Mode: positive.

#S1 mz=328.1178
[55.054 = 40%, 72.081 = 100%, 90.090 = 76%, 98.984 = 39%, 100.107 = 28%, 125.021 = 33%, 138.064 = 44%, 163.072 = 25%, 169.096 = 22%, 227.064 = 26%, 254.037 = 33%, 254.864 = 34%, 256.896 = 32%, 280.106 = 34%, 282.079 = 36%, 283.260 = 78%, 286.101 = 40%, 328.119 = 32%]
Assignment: Small ions: 72.081 C4H10N+, 55.054 C4H7+.

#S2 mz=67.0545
[40.019 = 6%, 41.039 = 100% C3H5+, 67.055 = 94% precursor]
Assignment: Ion formula probably C5H7+. A better scan would help confirm this.

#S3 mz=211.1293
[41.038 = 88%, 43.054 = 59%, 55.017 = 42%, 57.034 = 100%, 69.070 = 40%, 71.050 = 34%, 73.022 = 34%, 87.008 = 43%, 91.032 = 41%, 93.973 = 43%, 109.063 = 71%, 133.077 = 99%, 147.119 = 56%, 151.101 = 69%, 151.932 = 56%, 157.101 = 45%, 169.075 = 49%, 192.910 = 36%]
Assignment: Small ions: 69.070 C5H9+, 43.054 C3H7+, 41.038 C3H5+.

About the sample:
Organism: Homo sapiens
MS platform: 6545 Q-TOF LC/MS
Study design: The study tests how chromatographic conditions affect compound identification in untargeted metabolomics of human samples. HILIC and reversed-phase LC were compared while varying injection volume, sample dilution, gradient length and iterative acquisition.
Project: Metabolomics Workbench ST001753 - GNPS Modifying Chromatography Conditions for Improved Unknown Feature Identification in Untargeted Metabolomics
